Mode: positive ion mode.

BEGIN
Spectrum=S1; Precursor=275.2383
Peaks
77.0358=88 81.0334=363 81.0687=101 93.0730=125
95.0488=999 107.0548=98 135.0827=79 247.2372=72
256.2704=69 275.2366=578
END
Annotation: Ion formula probably C19H31O+. This scan alone may not settle the call. tR 5.4 min.
Candidates for C19H30O [M+H]+, with the chance of each: 0.38 Androstenol, CC12C=CCC1C1CCC3CC(O)CCC3(C)C1CC2 | 0.09 CC12CCC3C(CCC4CC=CCC43C)C1CCC2O | 0.03 CC12CCCC1C1CCC3CC(=O)CCC3(C)C1CC2 | 0.50 not listed
Fragment ions: 275.2366: C19H31O+ precursor | 95.0488: C6H7O+ | 81.0334: C5H5O+

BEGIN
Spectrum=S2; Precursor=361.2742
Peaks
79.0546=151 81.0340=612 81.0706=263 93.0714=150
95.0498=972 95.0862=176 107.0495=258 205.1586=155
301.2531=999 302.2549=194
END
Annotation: Ion formula probably C23H37O3+. tR 5.5 min.
Fragment ions: 301.2531: C21H33O+ | 205.1586: C14H21O+ | 107.0495: C7H7O+ | 95.0862: C7H11+ | 95.0498: C6H7O+ | 81.0706: C6H9+ | 81.0340: C5H5O+ | 79.0546: C6H7+

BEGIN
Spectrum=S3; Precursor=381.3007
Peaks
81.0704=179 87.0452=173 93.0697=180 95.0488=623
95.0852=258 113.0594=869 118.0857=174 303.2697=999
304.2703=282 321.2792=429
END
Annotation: Likely formula C21H42O4 ([M+Na]+, ion C21H42NaO4+). This ion alone may not settle the call. tR 6.1 min.
Fragment ions: 303.2697: C21H35O+ | 113.0594: C6H9O2+ | 95.0852: C7H11+ | 95.0488: C6H7O+ | 93.0697: C7H9+ | 87.0452: C4H7O2+ | 81.0704: C6H9+

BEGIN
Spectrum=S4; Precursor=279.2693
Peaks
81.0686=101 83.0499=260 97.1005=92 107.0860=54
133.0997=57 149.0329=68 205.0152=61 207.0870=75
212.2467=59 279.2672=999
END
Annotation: Ion formula probably C19H35O+. tR 6.2 min.

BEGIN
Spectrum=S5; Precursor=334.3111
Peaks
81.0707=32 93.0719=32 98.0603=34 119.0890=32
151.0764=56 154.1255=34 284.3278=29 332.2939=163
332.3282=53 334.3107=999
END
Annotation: Ion formula C22H40NO+; adduct and structure open. This scan alone may not settle the call. tR 6.6 min.

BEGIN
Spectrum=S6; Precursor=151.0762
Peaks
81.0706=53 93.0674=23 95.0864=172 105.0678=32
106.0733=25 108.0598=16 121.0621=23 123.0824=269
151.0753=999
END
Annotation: Ion formula probably C9H11O2+. May be an in-source fragment. tR 6.6 min.

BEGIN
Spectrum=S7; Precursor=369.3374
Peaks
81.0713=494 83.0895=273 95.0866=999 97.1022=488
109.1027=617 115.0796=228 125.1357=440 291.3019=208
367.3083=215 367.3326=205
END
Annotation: Ion formula C23H45O3+; adduct and structure open. tR 6.9 min.

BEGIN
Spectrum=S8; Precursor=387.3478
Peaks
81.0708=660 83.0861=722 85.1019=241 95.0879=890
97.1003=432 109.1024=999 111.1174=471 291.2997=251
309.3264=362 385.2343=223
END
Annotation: Ion formula probably C23H47O4+. This ion alone may not settle the call. tR 6.9 min.
Fragment ions: 111.1174: C8H15+ | 109.1024: C8H13+ | 85.1019: C6H13+ | 83.0861: C6H11+ | 81.0708: C6H9+

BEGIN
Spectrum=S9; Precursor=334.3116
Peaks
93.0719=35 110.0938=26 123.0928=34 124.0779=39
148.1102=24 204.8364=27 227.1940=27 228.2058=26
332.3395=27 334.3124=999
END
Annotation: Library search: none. Formula: undetermined. Low-mass fragments fit 123.0928 C7H11N2+. tR 7.2 min.

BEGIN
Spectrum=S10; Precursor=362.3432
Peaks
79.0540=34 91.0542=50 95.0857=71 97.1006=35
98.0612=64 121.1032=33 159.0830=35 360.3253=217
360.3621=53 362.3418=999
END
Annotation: Ion formula probably C24H44NO+. tR 7.3 min.
Fragment ions: 362.3418: C24H44NO+ precursor | 98.0612: C5H8NO+ | 97.1006: C7H13+ | 95.0857: C7H11+ | 91.0542: C7H7+ | 79.0540: C6H7+

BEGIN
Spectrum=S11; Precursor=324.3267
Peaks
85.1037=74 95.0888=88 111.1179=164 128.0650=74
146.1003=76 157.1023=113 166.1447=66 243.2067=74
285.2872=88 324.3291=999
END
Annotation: Ion formula probably C21H42NO+. tR 7.4 min.

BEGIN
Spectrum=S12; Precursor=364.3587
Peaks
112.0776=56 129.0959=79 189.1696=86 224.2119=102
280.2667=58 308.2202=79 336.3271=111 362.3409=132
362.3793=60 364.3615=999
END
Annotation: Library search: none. Formula: undetermined. Losses from the precursor: C2H4 to 336.3271. tR 7.4 min.

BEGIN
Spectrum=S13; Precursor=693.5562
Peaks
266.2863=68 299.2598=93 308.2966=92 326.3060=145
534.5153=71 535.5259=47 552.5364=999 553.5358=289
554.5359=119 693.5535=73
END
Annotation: Probably PE-Cer 35:0;O3, C37H77N2O7P, as [M+H]+. tR 7.5 min.
Fragment ions: 693.5535: C37H78N2O7P+ precursor | 552.5364: C35H70NO3+ | 326.3060: C20H40NO2+ | 308.2966: C20H38NO+ | 299.2598: C18H35O3+ | 266.2863: C18H36N+

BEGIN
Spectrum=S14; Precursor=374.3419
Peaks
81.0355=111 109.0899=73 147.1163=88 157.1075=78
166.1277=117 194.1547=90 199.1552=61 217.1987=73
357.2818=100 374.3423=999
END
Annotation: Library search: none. Formula: undetermined. tR 7.6 min.

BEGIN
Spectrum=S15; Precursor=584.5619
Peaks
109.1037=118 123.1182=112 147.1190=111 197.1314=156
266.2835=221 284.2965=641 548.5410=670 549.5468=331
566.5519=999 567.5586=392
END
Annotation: A weak lead: Cer 36:0;O3, C36H73NO4, [M+H]+. tR 7.7 min.
Fragment ions: 566.5519: C36H72NO3+ | 548.5410: C36H70NO2+ | 284.2965: C18H38NO+ | 266.2835: C18H36N+

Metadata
Species: Homo sapiens
Mass spectrometer: maXis
Extract: 90% ethanol
Method: RP C18 LC-MS/MS positive, maXis qTOF
Material: feces (swab extract)
Study: AMG 500 antibiotics 09222016
Repository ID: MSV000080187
